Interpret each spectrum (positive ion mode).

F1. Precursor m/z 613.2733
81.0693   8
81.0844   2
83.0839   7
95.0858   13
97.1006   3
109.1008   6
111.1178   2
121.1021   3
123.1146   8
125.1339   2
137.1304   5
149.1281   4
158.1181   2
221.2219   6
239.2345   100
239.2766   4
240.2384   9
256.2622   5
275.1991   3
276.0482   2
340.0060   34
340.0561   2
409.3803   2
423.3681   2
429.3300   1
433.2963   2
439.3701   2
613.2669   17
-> Small ions: 109.1008 C8H13+, 81.0693 C6H9+. Retention time: 16.8 min.

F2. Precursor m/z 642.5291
81.0689   7 (C6H9+)
93.0689   5 (C7H9+)
95.0844   15 (C7H11+)
107.0852   6 (C8H11+)
109.0987   10
121.0996   5
135.1149   5
137.1294   4
149.1304   9
163.1470   5 (C12H19+)
195.1369   6 (C12H19O2+)
239.2352   13 (C16H31O+)
243.2088   13 (C18H27+)
261.2198   36 (C18H29O+)
262.2208   4
277.2158   12
313.2716   87 (C19H37O3+)
314.2774   9
335.2558   48 (C21H35O3+)
336.2593   4
351.2477   9
467.3701   17 (C28H51O5+ loss of C9H21NO2)
507.4004   100
508.4036   19
573.4838   35
574.4921   9
589.4808   7 (C37H65O5+ loss of 2 H2O + NH3)
591.4957   13
-> Tentative composition C37H72NO7+. Retention time: 16.8 min.

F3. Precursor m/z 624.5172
109.1015   6 (C8H13+)
121.0988   5
133.1000   10 (C10H13+)
135.1149   6
145.0974   5
147.1168   13 (C11H15+)
149.1299   9
159.1171   9
161.1308   13
173.1315   10 (C13H17+)
175.1472   6 (C13H19+)
185.1307   6 (C14H17+)
231.2103   7 (C17H27+)
239.2322   5
241.1936   18 (C18H25+)
251.2028   5
259.2032   79 (C18H27O+)
260.2064   13
313.2724   100 (C19H37O3+)
314.2730   9
315.2281   6
333.2403   79 (C21H33O3+)
334.2461   6
423.3606   16
441.3672   6
571.4675   31 (C37H63O4+ loss of 2 H2O + NH3)
589.4742   54
590.4796   11
-> Tentative composition C37H70NO6+. Retention time: 16.5 min.

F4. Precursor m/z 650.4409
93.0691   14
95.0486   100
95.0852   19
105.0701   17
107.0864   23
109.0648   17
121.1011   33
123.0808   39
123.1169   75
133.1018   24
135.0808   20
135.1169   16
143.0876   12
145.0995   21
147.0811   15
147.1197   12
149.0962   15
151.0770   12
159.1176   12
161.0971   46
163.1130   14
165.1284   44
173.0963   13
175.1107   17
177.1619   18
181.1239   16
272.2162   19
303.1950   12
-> Small ions: 145.0995 C11H13+, 109.0648 C7H9O+, 95.0852 C7H11+, 95.0486 C6H7O+, 93.0691 C7H9+. Retention time: 16.6 min.

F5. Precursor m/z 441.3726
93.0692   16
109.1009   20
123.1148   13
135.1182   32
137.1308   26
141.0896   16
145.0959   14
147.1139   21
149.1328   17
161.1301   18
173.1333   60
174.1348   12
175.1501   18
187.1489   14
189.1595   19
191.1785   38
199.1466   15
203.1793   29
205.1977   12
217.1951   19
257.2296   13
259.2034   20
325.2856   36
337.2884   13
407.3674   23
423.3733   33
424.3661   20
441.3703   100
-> Ion formula C30H49O2+; adduct and structure open. Retention time: 16.6 min.

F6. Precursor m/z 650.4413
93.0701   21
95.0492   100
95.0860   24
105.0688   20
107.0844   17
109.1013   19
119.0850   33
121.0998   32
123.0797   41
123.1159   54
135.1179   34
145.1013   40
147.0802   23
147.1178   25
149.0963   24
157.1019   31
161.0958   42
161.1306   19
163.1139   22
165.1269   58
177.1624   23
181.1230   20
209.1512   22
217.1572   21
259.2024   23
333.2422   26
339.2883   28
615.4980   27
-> Small ions: 165.1269 C11H17O+, 123.1159 C9H15+, 123.0797 C8H11O+, 119.0850 C9H11+, 107.0844 C8H11+, 105.0688 C8H9+, 95.0492 C6H7O+. Retention time: 16.7 min.

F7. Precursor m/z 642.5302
81.0702   8 (C6H9+)
93.0689   6 (C7H9+)
95.0851   9 (C7H11+)
107.0848   6 (C8H11+)
109.0995   9
123.1159   5 (C9H15+)
133.1004   5 (C10H13+)
135.1160   5 (C10H15+)
149.1315   12 (C11H17+)
159.1150   5 (C12H15+)
163.1468   6 (C12H19+)
195.1375   7 (C12H19O2+)
239.2356   11 (C16H31O+)
243.2101   12 (C18H27+)
261.2193   45 (C18H29O+)
277.2151   13 (C18H29O2+)
313.2722   100 (C19H37O3+)
314.2744   10
317.2455   5 (C21H33O2+)
335.2562   56 (C21H35O3+)
336.2600   5
351.2516   12 (C21H35O4+)
467.3709   28 (C28H51O5+ loss of C9H21NO2)
507.4020   85
508.4056   16
573.4848   35
574.4880   8
591.4954   15
-> Tentative composition C37H72NO7+. Retention time: 16.9 min.

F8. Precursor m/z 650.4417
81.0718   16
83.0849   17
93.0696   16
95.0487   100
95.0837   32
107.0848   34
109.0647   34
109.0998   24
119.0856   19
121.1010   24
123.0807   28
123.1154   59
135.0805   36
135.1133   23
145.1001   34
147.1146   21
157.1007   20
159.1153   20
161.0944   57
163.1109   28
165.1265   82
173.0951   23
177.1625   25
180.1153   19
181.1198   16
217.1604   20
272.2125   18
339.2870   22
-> Small ions: 165.1265 C11H17O+, 163.1109 C11H15O+, 159.1153 C12H15+, 157.1007 C12H13+, 145.1001 C11H13+, 123.1154 C9H15+, 109.0998 C8H13+, 109.0647 C7H9O+, 107.0848 C8H11+, 95.0487 C6H7O+, 93.0696 C7H9+, 83.0849 C6H11+. Retention time: 16.6 min.

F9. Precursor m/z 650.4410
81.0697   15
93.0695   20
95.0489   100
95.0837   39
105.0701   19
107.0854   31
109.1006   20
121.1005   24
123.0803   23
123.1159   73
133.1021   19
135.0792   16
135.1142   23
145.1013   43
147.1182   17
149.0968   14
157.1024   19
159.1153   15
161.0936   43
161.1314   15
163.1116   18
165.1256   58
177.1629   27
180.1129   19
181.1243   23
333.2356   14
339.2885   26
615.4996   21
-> Small ions: 159.1153 C12H15+, 123.1159 C9H15+, 123.0803 C8H11O+, 109.1006 C8H13+, 107.0854 C8H11+, 95.0489 C6H7O+, 93.0695 C7H9+, 81.0697 C6H9+. Retention time: 16.7 min.

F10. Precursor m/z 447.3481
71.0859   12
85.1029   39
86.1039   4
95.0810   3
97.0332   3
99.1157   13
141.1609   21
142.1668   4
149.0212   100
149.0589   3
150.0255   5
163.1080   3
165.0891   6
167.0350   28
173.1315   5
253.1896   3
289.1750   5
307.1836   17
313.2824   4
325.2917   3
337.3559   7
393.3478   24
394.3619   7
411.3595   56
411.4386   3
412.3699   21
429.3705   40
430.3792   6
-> Tentative composition C28H47O4+. Some main peaks are unassigned, so the spectrum may be mixed. Retention time: 16.5 min.

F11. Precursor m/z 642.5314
81.0696   5 (C6H9+)
95.0849   9 (C7H11+)
109.0999   8 (C8H13+)
121.1006   4
123.1165   5 (C9H15+)
135.1164   6 (C10H15+)
149.1313   8 (C11H17+)
161.1308   4
163.1466   7 (C12H19+)
195.1358   5 (C12H19O2+)
239.2350   12 (C16H31O+)
243.2094   15 (C18H27+)
261.2199   46 (C18H29O+)
262.2232   5
277.2150   13 (C18H29O2+)
313.2725   100 (C19H37O3+)
314.2746   12
335.2565   57 (C21H35O3+)
336.2617   6
351.2504   16 (C21H35O4+)
467.3707   44 (C28H51O5+ loss of C9H21NO2)
468.3727   8
507.4024   85
508.4064   17
573.4853   27
574.4890   6
589.4792   5 (C37H65O5+ loss of 2 H2O + NH3)
591.4953   19
-> Tentative composition C37H72NO7+. A better scan would help confirm this. Retention time: 16.9 min.

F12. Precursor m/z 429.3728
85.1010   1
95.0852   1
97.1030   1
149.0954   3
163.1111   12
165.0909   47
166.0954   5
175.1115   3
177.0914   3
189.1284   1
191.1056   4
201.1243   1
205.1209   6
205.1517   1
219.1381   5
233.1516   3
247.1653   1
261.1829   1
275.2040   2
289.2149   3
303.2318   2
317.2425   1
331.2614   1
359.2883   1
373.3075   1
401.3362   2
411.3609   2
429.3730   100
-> Small ions: 163.1111 C11H15O+, 149.0954 C10H13O+. Retention time: 16.6 min.

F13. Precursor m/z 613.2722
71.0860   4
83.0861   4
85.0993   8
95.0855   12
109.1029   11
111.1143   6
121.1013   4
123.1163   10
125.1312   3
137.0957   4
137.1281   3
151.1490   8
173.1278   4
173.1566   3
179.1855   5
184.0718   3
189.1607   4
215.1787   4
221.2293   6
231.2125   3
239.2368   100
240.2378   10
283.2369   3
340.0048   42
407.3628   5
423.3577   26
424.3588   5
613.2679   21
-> Small ions: 123.1163 C9H15+, 95.0855 C7H11+. Retention time: 16.7 min.

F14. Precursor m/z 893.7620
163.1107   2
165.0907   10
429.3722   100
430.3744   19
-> Tentative composition C58H101O6+. This ion alone may not settle the call. Retention time: 16.5 min.

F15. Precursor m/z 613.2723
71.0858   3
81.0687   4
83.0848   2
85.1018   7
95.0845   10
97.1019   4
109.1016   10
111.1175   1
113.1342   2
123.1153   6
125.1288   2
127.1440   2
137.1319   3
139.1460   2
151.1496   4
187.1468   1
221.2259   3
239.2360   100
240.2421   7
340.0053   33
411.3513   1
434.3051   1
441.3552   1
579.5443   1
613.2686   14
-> Small ions: 123.1153 C9H15+, 95.0845 C7H11+. Retention time: 16.7 min.

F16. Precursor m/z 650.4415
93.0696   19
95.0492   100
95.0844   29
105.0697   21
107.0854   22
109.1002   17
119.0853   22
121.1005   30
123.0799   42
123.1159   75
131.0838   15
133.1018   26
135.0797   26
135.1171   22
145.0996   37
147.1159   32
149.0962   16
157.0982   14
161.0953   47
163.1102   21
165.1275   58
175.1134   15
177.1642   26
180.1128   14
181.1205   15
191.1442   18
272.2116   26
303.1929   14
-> Small ions: 147.1159 C11H15+, 145.0996 C11H13+, 135.0797 C9H11O+, 123.1159 C9H15+, 123.0799 C8H11O+, 119.0853 C9H11+, 109.1002 C8H13+, 107.0854 C8H11+, 105.0697 C8H9+, 95.0844 C7H11+, 95.0492 C6H7O+, 93.0696 C7H9+. Retention time: 16.6 min.

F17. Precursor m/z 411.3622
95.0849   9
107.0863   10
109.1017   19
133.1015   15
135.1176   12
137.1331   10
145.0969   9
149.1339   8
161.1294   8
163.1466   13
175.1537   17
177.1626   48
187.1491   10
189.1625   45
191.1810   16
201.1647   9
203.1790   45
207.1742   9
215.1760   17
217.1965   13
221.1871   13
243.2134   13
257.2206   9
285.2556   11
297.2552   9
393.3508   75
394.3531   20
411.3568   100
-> Losses from the precursor: H2O to 393.3508. Ranked ion formulas (unconfirmed): C29H47O+ (45% of fragment height). Under C29H47O+: main product ions: 393.3508 C29H45+, 297.2552 C22H33+, 285.2556 C21H33+, 203.1790 C15H23+, 189.1625 C14H21+, 177.1626 C13H21+, 163.1466 C12H19+, 95.0849 C7H11+. Retention time: 16.9 min.

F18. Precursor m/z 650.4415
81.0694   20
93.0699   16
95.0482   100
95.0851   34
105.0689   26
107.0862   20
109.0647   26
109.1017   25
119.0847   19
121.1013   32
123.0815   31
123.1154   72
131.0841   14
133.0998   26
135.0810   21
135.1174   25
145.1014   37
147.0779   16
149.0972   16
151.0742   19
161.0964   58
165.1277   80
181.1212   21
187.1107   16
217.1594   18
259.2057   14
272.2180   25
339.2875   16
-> Small ions: 133.0998 C10H13+, 131.0841 C10H11+, 123.1154 C9H15+, 119.0847 C9H11+, 109.0647 C7H9O+, 105.0689 C8H9+, 95.0851 C7H11+, 93.0699 C7H9+, 81.0694 C6H9+. Retention time: 16.7 min.

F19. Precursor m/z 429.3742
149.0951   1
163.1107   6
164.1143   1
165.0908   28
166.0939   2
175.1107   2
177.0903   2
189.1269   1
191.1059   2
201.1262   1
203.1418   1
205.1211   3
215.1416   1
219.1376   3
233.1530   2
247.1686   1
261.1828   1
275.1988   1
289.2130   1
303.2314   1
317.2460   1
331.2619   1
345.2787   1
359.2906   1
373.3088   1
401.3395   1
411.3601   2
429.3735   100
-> Small ions: 163.1107 C11H15O+, 149.0951 C10H13O+. Retention time: 16.5 min.

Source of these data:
Species: Euphorbia acanthothamnos
Mass spectrometer: maXis
This injection: extract: ethyl acetate then acetonitrile; method: LC-MS/MS reverse phase C18, ESI positive, qTOF maXis II; setting: botanical garden greenhouse; material: whole plant, pooled specimens
Data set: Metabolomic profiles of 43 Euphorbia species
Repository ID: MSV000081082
